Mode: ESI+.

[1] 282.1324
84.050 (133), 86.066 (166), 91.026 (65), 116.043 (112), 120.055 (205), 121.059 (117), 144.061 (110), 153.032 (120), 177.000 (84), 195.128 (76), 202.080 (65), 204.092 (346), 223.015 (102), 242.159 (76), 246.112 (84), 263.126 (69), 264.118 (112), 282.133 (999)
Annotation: Low-mass fragments fit 120.055 C6H6N3+. No formula scored well. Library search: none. Retention time: 2.3 min.

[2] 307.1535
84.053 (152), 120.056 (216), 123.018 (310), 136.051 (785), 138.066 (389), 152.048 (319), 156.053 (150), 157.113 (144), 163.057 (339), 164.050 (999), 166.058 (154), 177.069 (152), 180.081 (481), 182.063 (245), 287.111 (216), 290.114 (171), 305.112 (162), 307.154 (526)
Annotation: Low-mass fragments fit 120.056 C6H6N3+. No formula scored well. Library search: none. Retention time: 2.8 min.

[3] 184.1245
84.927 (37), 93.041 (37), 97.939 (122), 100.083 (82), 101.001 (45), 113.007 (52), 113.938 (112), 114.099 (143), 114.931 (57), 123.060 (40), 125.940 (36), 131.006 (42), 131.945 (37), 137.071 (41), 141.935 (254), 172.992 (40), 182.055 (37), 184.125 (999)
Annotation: No formula scored well. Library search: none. Retention time: 2.3 min.

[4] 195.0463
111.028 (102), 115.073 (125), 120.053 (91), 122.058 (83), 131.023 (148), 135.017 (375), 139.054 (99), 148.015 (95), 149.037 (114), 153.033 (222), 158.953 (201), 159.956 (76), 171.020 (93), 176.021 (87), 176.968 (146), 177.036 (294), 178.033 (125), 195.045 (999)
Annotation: Mass differences fit H2O to 177.036. No formula scored well. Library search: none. Retention time: 1.0 min.

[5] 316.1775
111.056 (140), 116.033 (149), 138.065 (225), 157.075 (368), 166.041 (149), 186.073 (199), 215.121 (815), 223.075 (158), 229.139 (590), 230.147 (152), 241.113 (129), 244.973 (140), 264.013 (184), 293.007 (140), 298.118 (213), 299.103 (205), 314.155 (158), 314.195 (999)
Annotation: Low-mass fragments fit 157.075 C10H9N2+, 138.065 C6H8N3O+, 116.033 C4H6NO3+, 111.056 C5H7N2O+. No formula scored well. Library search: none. Retention time: 1.4 min.

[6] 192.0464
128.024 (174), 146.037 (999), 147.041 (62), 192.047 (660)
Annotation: Ranked ion formulas (unconfirmed): C10H7FNO2+ (score 0.32, explains 52%). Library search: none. Retention time: 2.1 min.

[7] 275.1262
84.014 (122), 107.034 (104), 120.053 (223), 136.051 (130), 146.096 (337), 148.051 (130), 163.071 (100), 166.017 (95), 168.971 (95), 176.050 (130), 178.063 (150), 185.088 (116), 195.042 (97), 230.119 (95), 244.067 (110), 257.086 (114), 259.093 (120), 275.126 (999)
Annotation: Low-mass fragments fit 146.096 C10H12N+. No formula scored well. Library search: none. Retention time: 2.2 min.

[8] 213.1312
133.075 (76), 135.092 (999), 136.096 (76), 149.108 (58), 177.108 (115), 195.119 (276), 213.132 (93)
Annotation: Mass differences fit H2O to 195.119, 2 H2O to 177.108. No formula scored well. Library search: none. Retention time: 2.5 min.

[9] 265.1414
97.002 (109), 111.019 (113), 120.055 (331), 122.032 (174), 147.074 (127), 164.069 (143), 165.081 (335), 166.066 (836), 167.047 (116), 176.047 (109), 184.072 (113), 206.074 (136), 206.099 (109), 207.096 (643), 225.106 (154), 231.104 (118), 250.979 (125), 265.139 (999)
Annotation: Low-mass fragments fit 120.055 C6H6N3+. No formula scored well. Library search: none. Retention time: 2.6 min.

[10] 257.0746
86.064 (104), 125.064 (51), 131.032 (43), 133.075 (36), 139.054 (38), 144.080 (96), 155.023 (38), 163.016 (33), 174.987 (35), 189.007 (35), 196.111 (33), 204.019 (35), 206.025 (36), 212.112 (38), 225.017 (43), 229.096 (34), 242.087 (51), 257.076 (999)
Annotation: Low-mass fragments fit 144.080 C10H10N+, 133.075 C8H9N2+. No formula scored well. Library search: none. Retention time: 2.6 min.

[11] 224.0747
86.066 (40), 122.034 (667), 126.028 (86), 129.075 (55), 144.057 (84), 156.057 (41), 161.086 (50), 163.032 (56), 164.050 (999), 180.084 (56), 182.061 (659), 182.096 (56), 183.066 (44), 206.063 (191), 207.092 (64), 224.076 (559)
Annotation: Mass differences fit H2O to 206.063. No formula scored well. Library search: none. Retention time: 2.1 min.

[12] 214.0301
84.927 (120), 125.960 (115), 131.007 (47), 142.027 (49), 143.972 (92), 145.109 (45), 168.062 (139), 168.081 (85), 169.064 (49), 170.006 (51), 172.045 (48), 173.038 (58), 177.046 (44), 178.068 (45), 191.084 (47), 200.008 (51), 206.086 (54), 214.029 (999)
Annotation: No formula scored well. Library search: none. Retention time: 2.1 min.

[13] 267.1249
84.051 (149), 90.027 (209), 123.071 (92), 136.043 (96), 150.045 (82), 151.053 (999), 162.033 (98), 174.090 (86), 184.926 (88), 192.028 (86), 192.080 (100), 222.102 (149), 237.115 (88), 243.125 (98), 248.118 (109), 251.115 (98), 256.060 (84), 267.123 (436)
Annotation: Mass differences fit CH3NO to 222.102. No formula scored well. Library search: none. Retention time: 1.4 min.

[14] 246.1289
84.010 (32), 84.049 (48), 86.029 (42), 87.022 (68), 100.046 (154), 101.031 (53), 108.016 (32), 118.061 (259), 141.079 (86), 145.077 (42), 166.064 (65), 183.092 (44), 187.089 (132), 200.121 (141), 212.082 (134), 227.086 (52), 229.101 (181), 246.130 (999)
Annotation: Mass differences fit NH3 to 229.101, CH2O2 to 200.121. No formula scored well. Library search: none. Retention time: 0.5 min.

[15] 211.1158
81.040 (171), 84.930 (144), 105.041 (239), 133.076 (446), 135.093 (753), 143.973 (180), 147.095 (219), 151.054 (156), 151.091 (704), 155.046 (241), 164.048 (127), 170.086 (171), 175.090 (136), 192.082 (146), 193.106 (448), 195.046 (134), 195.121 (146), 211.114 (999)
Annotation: No formula scored well. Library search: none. Retention time: 2.5 min.

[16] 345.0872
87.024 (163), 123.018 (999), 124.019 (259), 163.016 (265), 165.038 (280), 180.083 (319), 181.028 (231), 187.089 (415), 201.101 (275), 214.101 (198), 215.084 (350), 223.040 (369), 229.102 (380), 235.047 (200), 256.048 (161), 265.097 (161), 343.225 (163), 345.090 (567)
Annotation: Low-mass fragments fit 123.018 C5H3N2O2+. No formula scored well. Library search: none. Retention time: 2.1 min.

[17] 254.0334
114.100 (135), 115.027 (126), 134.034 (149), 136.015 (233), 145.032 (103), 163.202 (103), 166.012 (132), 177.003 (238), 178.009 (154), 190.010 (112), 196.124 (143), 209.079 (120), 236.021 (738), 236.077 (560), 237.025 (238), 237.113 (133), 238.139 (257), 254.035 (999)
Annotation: Mass differences fit H2O to 236.021. No formula scored well. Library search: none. Retention time: 2.4 min.

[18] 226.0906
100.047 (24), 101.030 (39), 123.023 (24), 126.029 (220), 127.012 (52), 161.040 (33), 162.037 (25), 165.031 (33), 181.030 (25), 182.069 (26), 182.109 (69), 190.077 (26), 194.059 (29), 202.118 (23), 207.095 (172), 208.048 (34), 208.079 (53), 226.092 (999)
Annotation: Mass differences fit H2O to 208.079. No formula scored well. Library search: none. Retention time: 0.8 min.

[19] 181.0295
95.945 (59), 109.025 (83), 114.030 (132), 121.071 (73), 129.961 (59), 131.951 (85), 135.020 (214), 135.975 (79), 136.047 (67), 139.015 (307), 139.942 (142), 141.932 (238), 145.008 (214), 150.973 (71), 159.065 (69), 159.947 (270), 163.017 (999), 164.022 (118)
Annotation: Mass differences fit H2O to 163.017, 2 H2O to 145.008. No formula scored well. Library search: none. Retention time: 1.8 min.

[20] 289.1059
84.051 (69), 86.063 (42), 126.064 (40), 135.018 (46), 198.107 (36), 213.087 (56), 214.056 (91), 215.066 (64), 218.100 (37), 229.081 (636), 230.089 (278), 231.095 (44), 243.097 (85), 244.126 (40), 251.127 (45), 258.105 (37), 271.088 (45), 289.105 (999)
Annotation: Ion formula probably C14H18NaO5+. A better scan would help confirm this. Retention time: 2.6 min.

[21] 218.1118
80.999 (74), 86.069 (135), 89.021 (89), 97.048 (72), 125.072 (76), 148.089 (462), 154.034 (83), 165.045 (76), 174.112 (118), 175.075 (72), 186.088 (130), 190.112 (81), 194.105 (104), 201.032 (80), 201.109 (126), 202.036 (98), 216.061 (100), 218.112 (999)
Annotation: Mass differences fit C5H8O4 to 86.069. No formula scored well. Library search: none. Retention time: 2.3 min.

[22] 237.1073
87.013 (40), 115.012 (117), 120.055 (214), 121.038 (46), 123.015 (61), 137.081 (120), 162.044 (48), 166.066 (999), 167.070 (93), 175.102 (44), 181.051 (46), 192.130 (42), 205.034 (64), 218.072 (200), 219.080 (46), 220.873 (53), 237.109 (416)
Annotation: Low-mass fragments fit 120.055 C6H6N3+. No formula scored well. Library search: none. Retention time: 1.0 min.

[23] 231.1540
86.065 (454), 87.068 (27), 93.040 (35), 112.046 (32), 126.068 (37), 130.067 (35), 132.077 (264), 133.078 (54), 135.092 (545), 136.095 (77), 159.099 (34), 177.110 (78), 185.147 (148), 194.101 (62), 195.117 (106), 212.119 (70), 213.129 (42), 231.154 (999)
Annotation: Mass differences fit CH2O2 to 185.147. No formula scored well. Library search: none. Retention time: 2.5 min.

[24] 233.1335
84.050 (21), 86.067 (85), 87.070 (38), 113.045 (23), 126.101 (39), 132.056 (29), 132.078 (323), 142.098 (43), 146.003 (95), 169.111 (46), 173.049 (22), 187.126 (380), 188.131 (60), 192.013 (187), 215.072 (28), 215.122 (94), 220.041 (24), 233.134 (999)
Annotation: Mass differences fit H2O to 215.122, CH2O2 to 187.126. No formula scored well. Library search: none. Retention time: 0.6 min.

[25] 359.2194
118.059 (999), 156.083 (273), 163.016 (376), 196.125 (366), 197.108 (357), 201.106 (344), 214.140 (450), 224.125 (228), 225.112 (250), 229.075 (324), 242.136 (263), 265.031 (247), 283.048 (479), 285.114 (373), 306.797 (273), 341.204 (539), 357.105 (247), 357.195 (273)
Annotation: No formula scored well. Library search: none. Retention time: 2.0 min.

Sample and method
Sample origin: Homo sapiens
Mass spectrometer: maXis
Treatment: storage in 100% ethanol
Material: feces on swab
Data set: 20200205 FecalKit LCMS Evaluation
